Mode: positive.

MsmsSpectrum(id=1, precursor_mz=679.4267, mzs=[129.054, 135.116, 147.065, 153.127, 163.148, 171.138, 181.158, 189.149, 199.169, 217.180, 275.113, 293.123, 369.300, 387.311], intensities=[23, 24, 30, 69, 32, 80, 62, 34, 81, 29, 26, 100, 26, 86], annotation=["C6H9O3+", "C10H15+", "C6H11O4+", "C10H17O+", "C12H19+", "C10H19O2+", "C12H21O+", "", "C12H23O2+", "", "C12H19O7+", "C12H21O8+", "C22H41O4+", ""])
-> Tentatively CCCCCCCCCC(CC(=O)OC(CCCCCCC)CC(=O)O)OC1OC(C)C(O)C(O)C1OC1OC(C)C(O)C(O)C1O or a related isomer (C34H62O13, [M+H]+). Likely class: Fatty Acyls. (p = 0.52). tR 6.5 min.
Chance of each structure for C34H62O13 [M+H]+: CCCCCCCCCC(CC(=O)OC(CCCCCCC)CC(=O)O)OC1OC(C)C(O)C(O)C1OC1OC(C)C(O)C(O)C1O 18% | CCCCCCCCCC(CC(=O)O)OC(=O)CC(CCCCCCC)OC1OC(C)C(O)C(O)C1OC1OC(C)C(O)C(O)C1O 14% | none of these 68%

MsmsSpectrum(id=2, precursor_mz=604.4057, mzs=[87.043, 89.058, 103.039, 131.071, 133.086, 167.141, 247.204, 247.240, 265.252, 283.263, 284.267, 291.233, 587.378, 604.404], intensities=[15, 8, 24, 8, 9, 8, 18, 16, 30, 100, 20, 18, 16, 92], annotation=["C4H7O2+", "", "C4H7O3+", "", "C6H13O3+", "", "", "C18H31+", "C18H33O+", "C18H35O2+", "", "", "C31H55O10+ (loss of NH3)", ""])
-> Best ion formula, uncertain: C31H58NO10+. A better scan would help confirm this. (p = 0.79). tR 6.4 min.

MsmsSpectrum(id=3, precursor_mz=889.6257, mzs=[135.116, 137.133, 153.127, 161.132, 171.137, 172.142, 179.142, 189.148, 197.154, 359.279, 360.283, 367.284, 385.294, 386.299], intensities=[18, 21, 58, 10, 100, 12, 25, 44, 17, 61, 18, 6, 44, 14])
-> Fragments with one fitting formula: 161.132 C12H17+, 153.127 C10H17O+, 135.116 C10H15+. No confident formula. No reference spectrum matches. tR 6.7 min.

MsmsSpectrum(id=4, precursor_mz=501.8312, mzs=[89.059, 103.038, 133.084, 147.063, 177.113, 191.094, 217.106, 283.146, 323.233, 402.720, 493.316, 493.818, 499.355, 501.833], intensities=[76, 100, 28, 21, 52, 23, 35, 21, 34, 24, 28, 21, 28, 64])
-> Fragments with one fitting formula: 103.038 C4H7O3+, 89.059 C4H9O2+. Possible markers: 89.059 (polyethylene glycol unit). No confident formula. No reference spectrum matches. tR 6.7 min.

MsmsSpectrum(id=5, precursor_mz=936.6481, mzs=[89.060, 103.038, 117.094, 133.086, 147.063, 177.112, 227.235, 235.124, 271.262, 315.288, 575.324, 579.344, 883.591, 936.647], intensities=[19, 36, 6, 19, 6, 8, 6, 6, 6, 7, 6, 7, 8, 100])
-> Fragments with one fitting formula: 133.086 C6H13O3+, 89.060 C4H9O2+. Possible markers: 133.086 (polyethylene glycol unit), 89.060 (polyethylene glycol unit). No confident formula. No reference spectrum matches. tR 6.7 min.

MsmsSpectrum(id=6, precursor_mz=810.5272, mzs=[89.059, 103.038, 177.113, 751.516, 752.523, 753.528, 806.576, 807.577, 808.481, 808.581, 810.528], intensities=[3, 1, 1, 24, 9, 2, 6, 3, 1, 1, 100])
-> Tentatively CCCCCCCCCCCCCOCCOCCOCCOCCOCCOCCOCCOCCOCCOCCOCCOCCOCC(=O)O or a related isomer (C39H78O15, [M+Na]+). The selected precursor is its M+1 isotope peak. (p = 0.50). tR 6.8 min.

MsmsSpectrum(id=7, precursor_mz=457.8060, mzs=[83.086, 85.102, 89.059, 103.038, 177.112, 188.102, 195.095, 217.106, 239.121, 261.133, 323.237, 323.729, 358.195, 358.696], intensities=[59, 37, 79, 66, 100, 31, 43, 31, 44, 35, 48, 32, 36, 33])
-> Fragments with one fitting formula: 103.038 C4H7O3+, 89.059 C4H9O2+. Possible markers: 89.059 (polyethylene glycol unit). No confident formula. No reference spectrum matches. tR 6.8 min.

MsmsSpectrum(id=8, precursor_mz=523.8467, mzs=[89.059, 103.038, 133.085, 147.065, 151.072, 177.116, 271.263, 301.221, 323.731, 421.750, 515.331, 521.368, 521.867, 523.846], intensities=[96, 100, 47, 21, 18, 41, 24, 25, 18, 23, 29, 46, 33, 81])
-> Fragments with one fitting formula: 103.038 C4H7O3+, 89.059 C4H9O2+. Possible markers: 89.059 (polyethylene glycol unit). No confident formula. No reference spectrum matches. tR 6.7 min.

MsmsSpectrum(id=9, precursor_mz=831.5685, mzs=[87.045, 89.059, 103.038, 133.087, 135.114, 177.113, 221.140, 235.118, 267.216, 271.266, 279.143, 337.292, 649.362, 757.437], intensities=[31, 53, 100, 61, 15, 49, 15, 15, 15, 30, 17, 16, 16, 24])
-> No confident formula. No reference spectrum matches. tR 6.8 min.

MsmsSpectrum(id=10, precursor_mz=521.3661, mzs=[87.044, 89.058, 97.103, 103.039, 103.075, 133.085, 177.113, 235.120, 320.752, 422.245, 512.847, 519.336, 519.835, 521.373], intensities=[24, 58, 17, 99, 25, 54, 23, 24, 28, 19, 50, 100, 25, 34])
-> Fragments with one fitting formula: 103.075 C5H11O2+, 103.039 C4H7O3+, 87.044 C4H7O2+. No confident formula. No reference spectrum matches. tR 6.7 min.

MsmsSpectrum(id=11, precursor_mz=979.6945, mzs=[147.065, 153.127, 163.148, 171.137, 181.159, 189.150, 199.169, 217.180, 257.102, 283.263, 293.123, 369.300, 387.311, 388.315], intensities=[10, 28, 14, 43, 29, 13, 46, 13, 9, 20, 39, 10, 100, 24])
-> Best ion formula, uncertain: C48H100NO18+. The selected precursor is its M+1 isotope peak. (p = 0.61). tR 6.5 min.

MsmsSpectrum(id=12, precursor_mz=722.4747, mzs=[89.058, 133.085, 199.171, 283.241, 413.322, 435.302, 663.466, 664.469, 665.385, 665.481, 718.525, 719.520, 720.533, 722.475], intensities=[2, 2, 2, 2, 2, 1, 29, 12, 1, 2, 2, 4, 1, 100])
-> Best ion formula, uncertain: C35H70NaO13+. The selected precursor is its M+1 isotope peak. (p = 0.61). tR 6.8 min.

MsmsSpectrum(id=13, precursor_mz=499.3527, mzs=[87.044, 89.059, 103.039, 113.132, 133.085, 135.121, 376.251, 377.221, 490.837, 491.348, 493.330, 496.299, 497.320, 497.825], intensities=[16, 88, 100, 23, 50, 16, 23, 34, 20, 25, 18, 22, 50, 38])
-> Fragments with one fitting formula: 113.132 C8H17+, 103.039 C4H7O3+, 89.059 C4H9O2+, 87.044 C4H7O2+. Possible markers: 89.059 (polyethylene glycol unit). No confident formula. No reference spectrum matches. tR 6.7 min.

MsmsSpectrum(id=14, precursor_mz=1061.6995, mzs=[129.056, 135.117, 137.132, 147.065, 153.127, 161.133, 171.137, 172.142, 179.143, 189.149, 197.153, 293.123, 385.295, 386.299], intensities=[12, 12, 41, 11, 38, 21, 63, 14, 46, 61, 47, 40, 100, 26], annotation=["", "C10H15+", "C10H17+", "C6H11O4+", "C10H17O+", "C12H17+", "C10H19O2+", "", "C12H19O+", "C10H21O3+", "C12H21O2+", "C12H21O8+", "C22H41O5+", ""])
-> Tentatively CCCCC=CCC(CC(=O)OC(CCCCCCCCC)CC(=O)O)OC1OC(C)C(O)C(O)C1O or a related isomer (C28H50O9, [2M+H]+). Another ion of the same compound would help confirm this. (p = 0.51). tR 6.7 min.

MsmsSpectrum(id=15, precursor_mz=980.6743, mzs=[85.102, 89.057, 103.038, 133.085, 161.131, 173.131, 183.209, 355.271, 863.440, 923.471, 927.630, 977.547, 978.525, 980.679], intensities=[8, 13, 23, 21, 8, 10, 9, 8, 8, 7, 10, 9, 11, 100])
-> Fragments with one fitting formula: 103.038 C4H7O3+. No confident formula. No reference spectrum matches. tR 6.8 min.

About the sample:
Organism or sample type: Homo sapiens
Acquired on: maXis
Study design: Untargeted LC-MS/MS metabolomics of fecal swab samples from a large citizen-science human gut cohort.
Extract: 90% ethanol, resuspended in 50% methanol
Material: feces
Title: AmericanGut3K dataset
